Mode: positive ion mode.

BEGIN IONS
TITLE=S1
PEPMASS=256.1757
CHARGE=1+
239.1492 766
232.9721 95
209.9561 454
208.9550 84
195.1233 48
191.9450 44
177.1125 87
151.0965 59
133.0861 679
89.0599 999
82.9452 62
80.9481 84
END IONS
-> [M+NH4]+ of C10H22O6, probably pentaethylene glycol, OCCOCCOCCOCCOCCO. RT = 77 s.
Annotated peaks: 89.0599: C4H9O2+ | 133.0861: C6H13O3+ | 151.0965: C6H15O4+ | 177.1125: C8H17O4+ (loss of C2H9NO2) | 195.1233: C8H19O5+ (loss of C2H7NO) | 239.1492: C10H23O6+ (loss of NH3)
Possible structures for C10H22O6 [M+NH4]+ (probability): pentaethylene glycol, OCCOCCOCCOCCOCCO, p=88% | not listed, p=12%

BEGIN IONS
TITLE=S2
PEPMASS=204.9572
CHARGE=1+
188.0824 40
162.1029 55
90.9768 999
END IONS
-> Reads as inorganic or metal-containing ion. RT = 80 s

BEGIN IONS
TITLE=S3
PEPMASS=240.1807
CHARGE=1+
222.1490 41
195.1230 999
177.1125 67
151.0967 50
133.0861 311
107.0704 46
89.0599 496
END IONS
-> [M+NH4]+ of C10H22O5, probably 3,6,9,12-Tetraoxatetradecan-1-ol, CCOCCOCCOCCOCCO. RT = 81 s.
Annotated peaks: 89.0599: C4H9O2+ | 107.0704: C4H11O3+ | 151.0967: C6H15O4+ (loss of C4H11NO) | 177.1125: C8H17O4+ (loss of C2H9NO) | 195.1230: C8H19O5+ (loss of C2H7N)
Possible structures for C10H22O5 [M+NH4]+ (probability): 3,6,9,12-Tetraoxatetradecan-1-ol, CCOCCOCCOCCOCCO, p=73% | not listed, p=27%

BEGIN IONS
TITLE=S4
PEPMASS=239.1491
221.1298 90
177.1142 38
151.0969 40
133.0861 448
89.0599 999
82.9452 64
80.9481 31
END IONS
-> Ranked ion formulas (unconfirmed): C10H23O6+ (53% of fragment height). The first would be C10H22O6 as [M+H]+. Assuming C10H23O6+: peaks explained: 133.0861 C6H13O3+, 89.0599 C4H9O2+. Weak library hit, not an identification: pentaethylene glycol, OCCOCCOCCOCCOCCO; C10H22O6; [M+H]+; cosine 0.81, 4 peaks. RT = 81 s

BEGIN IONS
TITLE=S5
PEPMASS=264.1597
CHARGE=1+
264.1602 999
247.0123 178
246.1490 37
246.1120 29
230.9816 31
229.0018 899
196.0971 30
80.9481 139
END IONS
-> Composition C15H22NO3+; not identified further. A better scan would help confirm this. RT = 82 s

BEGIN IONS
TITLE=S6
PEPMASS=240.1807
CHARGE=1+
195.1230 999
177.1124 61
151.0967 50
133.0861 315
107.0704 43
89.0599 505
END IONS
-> [M+NH4]+ of C10H22O5, probably 3,6,9,12-Tetraoxatetradecan-1-ol, CCOCCOCCOCCOCCO. RT = 87 s.
Annotated peaks: 89.0599: C4H9O2+ | 107.0704: C4H11O3+ | 151.0967: C6H15O4+ (loss of C4H11NO) | 177.1124: C8H17O4+ (loss of C2H9NO) | 195.1230: C8H19O5+ (loss of C2H7N)
Possible structures for C10H22O5 [M+NH4]+ (probability): 3,6,9,12-Tetraoxatetradecan-1-ol, CCOCCOCCOCCOCCO, p=73% | not listed, p=27%

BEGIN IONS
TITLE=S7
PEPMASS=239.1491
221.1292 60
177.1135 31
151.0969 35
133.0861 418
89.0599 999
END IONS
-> [M+H]+ of C10H22O6, probably pentaethylene glycol, OCCOCCOCCOCCOCCO. RT = 87 s.
Annotated peaks: 89.0599: C4H9O2+ | 133.0861: C6H13O3+
Possible structures for C10H22O6 [M+H]+ (probability): pentaethylene glycol, OCCOCCOCCOCCOCCO, p=84% | not listed, p=16%

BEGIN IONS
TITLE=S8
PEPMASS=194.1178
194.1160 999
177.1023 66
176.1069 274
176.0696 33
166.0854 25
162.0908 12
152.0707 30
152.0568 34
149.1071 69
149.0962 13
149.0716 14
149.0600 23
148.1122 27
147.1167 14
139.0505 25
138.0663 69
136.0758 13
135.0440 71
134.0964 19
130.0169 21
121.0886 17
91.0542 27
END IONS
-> Neutral losses: H2O to 176.1069, C3H6 to 152.0707, C3H9N to 135.0440. Ranked ion formulas (unconfirmed): C11H16NO2+ (54% of fragment height). The first would be C11H15NO2 as [M+H]+. Assuming C11H16NO2+: fragments: 176.1069 C11H14NO+, 162.0908 C10H12NO+, 152.0707 C8H10NO2+, 149.0962 C10H13O+, 149.0600 C9H9O2+, 148.1122 C10H14N+, 136.0758 C8H10NO+, 135.0440 C8H7O2+, 134.0964 C9H12N+, 91.0542 C7H7+. RT = 92 s

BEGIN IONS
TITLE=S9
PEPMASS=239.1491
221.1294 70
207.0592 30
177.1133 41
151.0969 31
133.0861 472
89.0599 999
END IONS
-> [M+H]+ of C10H22O6, probably pentaethylene glycol, OCCOCCOCCOCCOCCO. RT = 93 s.
Annotated peaks: 89.0599: C4H9O2+ | 133.0861: C6H13O3+ | 177.1133: C8H17O4+ (loss of C2H6O2)
Possible structures for C10H22O6 [M+H]+ (probability): pentaethylene glycol, OCCOCCOCCOCCOCCO, p=83% | not listed, p=17%

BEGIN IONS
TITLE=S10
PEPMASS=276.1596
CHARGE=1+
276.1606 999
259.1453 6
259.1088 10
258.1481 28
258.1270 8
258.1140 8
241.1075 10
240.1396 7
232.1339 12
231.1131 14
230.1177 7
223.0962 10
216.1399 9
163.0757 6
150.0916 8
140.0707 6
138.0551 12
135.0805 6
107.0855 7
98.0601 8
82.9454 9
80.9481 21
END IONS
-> Composition C16H22NO3+; not identified further. RT = 94 s

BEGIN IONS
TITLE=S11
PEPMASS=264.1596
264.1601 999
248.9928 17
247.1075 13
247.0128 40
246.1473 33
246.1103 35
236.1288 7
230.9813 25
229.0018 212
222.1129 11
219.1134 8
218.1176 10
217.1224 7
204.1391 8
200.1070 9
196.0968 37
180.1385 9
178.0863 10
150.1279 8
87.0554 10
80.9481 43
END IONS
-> Tentative composition C15H22NO3+. RT = 94 s

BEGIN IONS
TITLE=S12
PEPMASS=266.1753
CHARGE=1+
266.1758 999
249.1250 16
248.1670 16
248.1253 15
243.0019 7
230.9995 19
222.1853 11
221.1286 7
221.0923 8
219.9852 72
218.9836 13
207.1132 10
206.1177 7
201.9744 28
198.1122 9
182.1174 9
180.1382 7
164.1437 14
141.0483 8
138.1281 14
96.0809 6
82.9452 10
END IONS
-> Tentative composition C15H24NO3+. RT = 95 s

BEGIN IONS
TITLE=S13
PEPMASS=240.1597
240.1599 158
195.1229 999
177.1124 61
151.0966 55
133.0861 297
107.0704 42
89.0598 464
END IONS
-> Tentative composition C13H22NO3+. A better scan would help confirm this. RT = 98 s

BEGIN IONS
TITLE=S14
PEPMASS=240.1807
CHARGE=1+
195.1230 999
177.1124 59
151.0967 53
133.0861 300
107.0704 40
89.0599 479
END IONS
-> [M+NH4]+ of C10H22O5, probably 3,6,9,12-Tetraoxatetradecan-1-ol, CCOCCOCCOCCOCCO. RT = 99 s.
Annotated peaks: 89.0599: C4H9O2+ | 151.0967: C6H15O4+ (loss of C4H11NO) | 177.1124: C8H17O4+ (loss of C2H9NO) | 195.1230: C8H19O5+ (loss of C2H7N)
Possible structures for C10H22O5 [M+NH4]+ (probability): 3,6,9,12-Tetraoxatetradecan-1-ol, CCOCCOCCOCCOCCO, p=73% | not listed, p=27%

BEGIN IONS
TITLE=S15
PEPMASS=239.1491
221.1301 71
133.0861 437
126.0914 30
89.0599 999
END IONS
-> [M+H]+ of C10H22O6, probably pentaethylene glycol, OCCOCCOCCOCCOCCO. RT = 99 s.
Annotated peaks: 89.0599: C4H9O2+ | 133.0861: C6H13O3+
Possible structures for C10H22O6 [M+H]+ (probability): pentaethylene glycol, OCCOCCOCCOCCOCCO, p=83% | not listed, p=17%

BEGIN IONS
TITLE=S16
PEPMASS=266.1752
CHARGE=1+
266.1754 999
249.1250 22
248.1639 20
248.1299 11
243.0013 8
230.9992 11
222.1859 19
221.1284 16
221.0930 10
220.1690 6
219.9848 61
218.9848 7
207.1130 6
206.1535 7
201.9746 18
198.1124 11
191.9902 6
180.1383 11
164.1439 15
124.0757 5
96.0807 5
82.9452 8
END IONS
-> Tentative composition C15H24NO3+. RT = 100 s

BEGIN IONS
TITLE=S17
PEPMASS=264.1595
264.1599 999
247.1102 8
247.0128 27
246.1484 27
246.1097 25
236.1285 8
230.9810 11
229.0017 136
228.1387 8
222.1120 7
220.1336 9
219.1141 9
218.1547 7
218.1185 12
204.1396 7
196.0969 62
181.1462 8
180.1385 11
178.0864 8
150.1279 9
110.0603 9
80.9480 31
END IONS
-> Tentative composition C15H22NO3+. RT = 101 s

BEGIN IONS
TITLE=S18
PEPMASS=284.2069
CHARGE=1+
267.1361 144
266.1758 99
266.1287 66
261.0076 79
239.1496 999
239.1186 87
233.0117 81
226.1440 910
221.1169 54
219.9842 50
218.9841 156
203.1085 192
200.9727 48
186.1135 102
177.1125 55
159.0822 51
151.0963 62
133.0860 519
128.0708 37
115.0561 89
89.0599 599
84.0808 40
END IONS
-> Tentative composition C12H30NO6+. RT = 105 s.
Annotated peaks: 89.0599: C4H9O2+ | 133.0860: C6H13O3+ | 151.0963: C6H15O4+ | 186.1135: C9H16NO3+ (loss of C3H14O3) | 239.1496: C10H23O6+ (loss of C2H7N)
Possible structures for C12H26O6 [M+NH4]+ (probability): 3,6,9,12,15-Pentaoxaheptadecan-1-ol, CCOCCOCCOCCOCCOCCO, p=15% | not listed, p=85%

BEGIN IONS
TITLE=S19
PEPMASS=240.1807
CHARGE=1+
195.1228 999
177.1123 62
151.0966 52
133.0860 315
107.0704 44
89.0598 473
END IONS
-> [M+NH4]+ of C10H22O5, probably 3,6,9,12-Tetraoxatetradecan-1-ol, CCOCCOCCOCCOCCO. RT = 105 s.
Annotated peaks: 89.0598: C4H9O2+ | 107.0704: C4H11O3+ | 151.0966: C6H15O4+ (loss of C4H11NO) | 177.1123: C8H17O4+ (loss of C2H9NO) | 195.1228: C8H19O5+ (loss of C2H7N)
Possible structures for C10H22O5 [M+NH4]+ (probability): 3,6,9,12-Tetraoxatetradecan-1-ol, CCOCCOCCOCCOCCO, p=73% | not listed, p=27%

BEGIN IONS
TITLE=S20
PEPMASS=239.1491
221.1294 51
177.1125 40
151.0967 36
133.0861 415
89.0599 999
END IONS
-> [M+H]+ of C10H22O6, probably pentaethylene glycol, OCCOCCOCCOCCOCCO. RT = 105 s.
Annotated peaks: 89.0599: C4H9O2+ | 133.0861: C6H13O3+
Possible structures for C10H22O6 [M+H]+ (probability): pentaethylene glycol, OCCOCCOCCOCCOCCO, p=84% | not listed, p=16%

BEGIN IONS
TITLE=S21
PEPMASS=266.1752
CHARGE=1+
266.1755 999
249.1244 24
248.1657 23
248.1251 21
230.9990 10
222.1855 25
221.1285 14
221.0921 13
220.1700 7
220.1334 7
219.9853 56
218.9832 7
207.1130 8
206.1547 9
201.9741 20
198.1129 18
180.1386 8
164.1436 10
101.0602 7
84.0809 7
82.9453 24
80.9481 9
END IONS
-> Tentative composition C15H24NO3+. RT = 107 s

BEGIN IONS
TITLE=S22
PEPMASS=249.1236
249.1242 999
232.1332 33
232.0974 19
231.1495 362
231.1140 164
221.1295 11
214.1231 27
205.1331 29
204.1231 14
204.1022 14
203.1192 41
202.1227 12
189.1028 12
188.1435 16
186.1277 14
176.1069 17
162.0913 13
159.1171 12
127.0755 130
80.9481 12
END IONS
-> Composition C13H17N2O3+; not identified further. RT = 108 s

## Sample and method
Source given for the study: Ocean Environmental Samples
Mass spectrometer: Q Exactive
This injection: method: Q Exactive
Dataset: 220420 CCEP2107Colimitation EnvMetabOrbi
